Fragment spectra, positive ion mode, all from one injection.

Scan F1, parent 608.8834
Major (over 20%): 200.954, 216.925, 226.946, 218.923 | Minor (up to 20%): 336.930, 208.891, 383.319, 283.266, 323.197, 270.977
Likely inorganic or metal-containing ion. A better scan would help confirm this. Retention 579 s.

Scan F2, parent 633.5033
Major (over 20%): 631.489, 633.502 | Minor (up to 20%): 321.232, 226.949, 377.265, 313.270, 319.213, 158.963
Tentative composition C39H69O6+. A better scan would help confirm this. Retention 556 s.

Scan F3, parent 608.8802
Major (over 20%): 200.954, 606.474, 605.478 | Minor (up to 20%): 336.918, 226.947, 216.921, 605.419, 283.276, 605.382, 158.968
Likely inorganic or metal-containing ion. A better scan would help confirm this. Retention 534 s.

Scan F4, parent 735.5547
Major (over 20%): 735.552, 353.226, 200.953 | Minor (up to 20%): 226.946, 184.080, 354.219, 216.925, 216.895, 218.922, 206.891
Tentative composition C45H76NaO6+. Another ion of the same compound would help confirm this. Retention 548 s.

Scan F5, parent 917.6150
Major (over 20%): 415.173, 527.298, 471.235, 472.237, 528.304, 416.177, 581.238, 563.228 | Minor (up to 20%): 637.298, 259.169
Tentatively CC(C)(C)c1cc(CCC(=O)OCC(CO)(COC(=O)CCc2cc(C(C)(C)C)c(O)c(C(C)(C)C)c2)COC(=O)CCc2cc(C(C)(C)C)c(O)c(C(C)(C)C)c2)cc(C(C)(C)C)c1O (C56H84O10, [M+H]+). A better scan would help confirm this. Retention 520 s.
Peak assignments: 259.169 = C17H23O2+ | 415.173 = C23H27O7+ | 527.298 = C31H43O7+ | 563.228 = C32H35O9+ | 581.238 = C32H37O10+ | 637.298 = C36H45O10+
Possible structures for C56H84O10 [M+H]+ (probability): 68% CC(C)(C)c1cc(CCC(=O)OCC(CO)(COC(=O)CCc2cc(C(C)(C)C)c(O)c(C(C)(C)C)c2)COC(=O)CCc2cc(C(C)(C)C)c(O)c(C(C)(C)C)c2)cc(C(C)(C)C)c1O | 32% something else

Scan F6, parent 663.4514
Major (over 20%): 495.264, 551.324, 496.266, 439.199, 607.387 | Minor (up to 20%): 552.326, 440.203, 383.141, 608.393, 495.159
[M+H]+ of C42H63O4P, probably Tris(2,4-di-tert-butylphenyl)phosphate, CC(C)(C)c1ccc(OP(=O)(Oc2ccc(C(C)(C)C)cc2C(C)(C)C)Oc2ccc(C(C)(C)C)cc2C(C)(C)C)c(C(C)(C)C)c1. Class: Organic phosphoric acids and derivatives. Retention 594 s.
Peak assignments: 383.141 = C22H24O4P+ | 439.199 = C26H32O4P+ | 495.264 = C30H40O4P+ (loss of C12H24) | 551.324 = C34H48O4P+ (loss of C8H16) | 607.387 = C38H56O4P+ (loss of C4H8)
Possible structures for C42H63O4P [M+H]+ (probability): 82% Tris(2,4-di-tert-butylphenyl)phosphate, CC(C)(C)c1ccc(OP(=O)(Oc2ccc(C(C)(C)C)cc2C(C)(C)C)Oc2ccc(C(C)(C)C)cc2C(C)(C)C)c(C(C)(C)C)c1 | 18% something else

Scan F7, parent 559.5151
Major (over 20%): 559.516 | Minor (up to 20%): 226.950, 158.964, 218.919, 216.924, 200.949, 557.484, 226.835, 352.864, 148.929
Likely inorganic or metal-containing ion. Retention 589 s.

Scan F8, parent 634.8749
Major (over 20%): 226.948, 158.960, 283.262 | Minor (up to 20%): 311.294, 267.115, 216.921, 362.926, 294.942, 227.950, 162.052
Likely inorganic or metal-containing ion. Retention 601 s.

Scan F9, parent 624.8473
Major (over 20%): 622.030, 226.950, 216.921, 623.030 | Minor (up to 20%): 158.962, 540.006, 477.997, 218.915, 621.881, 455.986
Likely inorganic or metal-containing ion. A better scan would help confirm this. Retention 569 s.

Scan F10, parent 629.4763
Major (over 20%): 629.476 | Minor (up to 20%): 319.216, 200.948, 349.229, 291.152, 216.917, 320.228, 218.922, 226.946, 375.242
Tentative composition C37H66NaO6+. A better scan would help confirm this. Retention 540 s.

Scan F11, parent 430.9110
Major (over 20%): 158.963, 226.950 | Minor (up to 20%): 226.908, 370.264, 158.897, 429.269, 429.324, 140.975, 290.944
Likely inorganic or metal-containing ion. Retention 544 s.

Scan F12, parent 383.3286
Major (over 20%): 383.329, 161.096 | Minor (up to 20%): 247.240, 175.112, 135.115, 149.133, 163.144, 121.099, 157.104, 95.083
Tentatively CC(C)CCCC(C)C1CCC2C3=CC=C4CC(=O)CCC4(C)C3CCC21C (C27H42O, [M+H]+). Retention 547 s.

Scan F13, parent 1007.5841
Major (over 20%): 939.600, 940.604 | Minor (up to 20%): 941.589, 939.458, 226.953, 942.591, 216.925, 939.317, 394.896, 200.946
Tentative composition C52H89NaO15P+. Another ion of the same compound would help confirm this. Retention 520 s.

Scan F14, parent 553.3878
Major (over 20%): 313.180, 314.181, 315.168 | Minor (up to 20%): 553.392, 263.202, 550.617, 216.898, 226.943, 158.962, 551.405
Tentative composition C30H58NaO5S+. Retention 534 s.
Possible structures for C30H58O5S [M+Na]+ (probability): 37% Didodecyl 3,3'-sulphinylbispropionate, CCCCCCCCCCCCOC(=O)CC[S+]([O-])CCC(=O)OCCCCCCCCCCCC | 63% something else

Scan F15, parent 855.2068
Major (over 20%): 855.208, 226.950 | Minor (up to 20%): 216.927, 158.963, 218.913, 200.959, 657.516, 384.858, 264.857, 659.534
Tentative composition C42H40NaO18+. A better scan would help confirm this. Retention 563 s.

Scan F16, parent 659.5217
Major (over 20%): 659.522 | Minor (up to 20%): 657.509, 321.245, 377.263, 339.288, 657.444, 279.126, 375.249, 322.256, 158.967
Ion formula C39H72NaO6+; adduct and structure open. A better scan would help confirm this. Retention 556 s.

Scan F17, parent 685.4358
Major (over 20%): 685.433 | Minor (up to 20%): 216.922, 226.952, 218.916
Ion formula C42H63NaO4P+; adduct and structure open. Another ion of the same compound would help confirm this. Retention 592 s.

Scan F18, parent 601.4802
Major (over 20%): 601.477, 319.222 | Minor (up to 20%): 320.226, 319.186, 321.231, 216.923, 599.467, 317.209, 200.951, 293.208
Tentative composition C38H65O5+. A better scan would help confirm this. Retention 556 s.

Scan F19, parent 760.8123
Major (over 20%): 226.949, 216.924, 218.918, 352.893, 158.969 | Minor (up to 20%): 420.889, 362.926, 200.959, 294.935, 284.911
Reads as salt cluster ion (C10H10O20ClNa12+). Retention 586 s.

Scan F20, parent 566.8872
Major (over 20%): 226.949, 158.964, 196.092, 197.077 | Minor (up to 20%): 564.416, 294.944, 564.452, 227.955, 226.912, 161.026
Likely inorganic or metal-containing ion. A better scan would help confirm this. Retention 589 s.

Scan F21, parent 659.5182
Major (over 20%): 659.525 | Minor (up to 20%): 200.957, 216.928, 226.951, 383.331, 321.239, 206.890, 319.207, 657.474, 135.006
Tentative composition C39H72NaO6+. A better scan would help confirm this. Retention 579 s.

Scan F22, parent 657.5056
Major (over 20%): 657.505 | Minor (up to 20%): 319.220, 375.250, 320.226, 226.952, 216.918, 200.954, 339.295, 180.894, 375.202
Tentative composition C39H70NaO6+. Retention 561 s.

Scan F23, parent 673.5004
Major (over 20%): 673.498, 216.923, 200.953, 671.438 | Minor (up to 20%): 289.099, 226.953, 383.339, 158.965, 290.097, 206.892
Tentative composition C39H70NaO7+. Another ion of the same compound would help confirm this. Retention 528 s.

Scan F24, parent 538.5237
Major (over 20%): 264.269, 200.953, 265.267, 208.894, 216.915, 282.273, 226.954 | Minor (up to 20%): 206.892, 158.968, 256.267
Ion formula C34H68NO3+; adduct and structure open. A better scan would help confirm this. Some main peaks are unassigned, so the spectrum may be mixed. Retention 566 s.

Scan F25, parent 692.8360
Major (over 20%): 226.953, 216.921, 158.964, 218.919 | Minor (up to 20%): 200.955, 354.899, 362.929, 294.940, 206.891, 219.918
Likely inorganic or metal-containing ion. Retention 570 s.

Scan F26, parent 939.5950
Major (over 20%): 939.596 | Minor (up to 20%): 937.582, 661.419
Tentative composition C51H88O13P+. A better scan would help confirm this. Retention 519 s.

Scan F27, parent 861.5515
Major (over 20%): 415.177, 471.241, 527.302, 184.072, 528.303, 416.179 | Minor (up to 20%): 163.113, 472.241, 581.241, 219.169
Tentative composition C46H83KN2O8P+. Another ion of the same compound would help confirm this. Retention 520 s.
Peak assignments: 219.169 = C10H23N2O3+ | 581.241 = C26H43KN2O8P+

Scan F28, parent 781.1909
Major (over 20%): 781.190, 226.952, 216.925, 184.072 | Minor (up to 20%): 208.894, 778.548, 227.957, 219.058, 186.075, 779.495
Likely siloxane background ion. A better scan would help confirm this. Retention 541 s.

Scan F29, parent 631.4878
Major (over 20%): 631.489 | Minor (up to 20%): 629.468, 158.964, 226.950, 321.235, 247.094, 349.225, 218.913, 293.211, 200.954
Ion formula C37H68NaO6+; adduct and structure open. A better scan would help confirm this. Retention 536 s.

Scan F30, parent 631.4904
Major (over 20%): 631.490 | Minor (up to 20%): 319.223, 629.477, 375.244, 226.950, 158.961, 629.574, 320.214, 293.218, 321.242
Tentative composition C37H68NaO6+. A better scan would help confirm this. Retention 558 s.

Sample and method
Source given for the study: animalia
Mass spectrometer: maXis
Preparation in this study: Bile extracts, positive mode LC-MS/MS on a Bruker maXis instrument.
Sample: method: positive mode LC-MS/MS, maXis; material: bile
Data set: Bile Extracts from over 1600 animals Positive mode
Tags: Bile Acids, Animals, Bile Salts
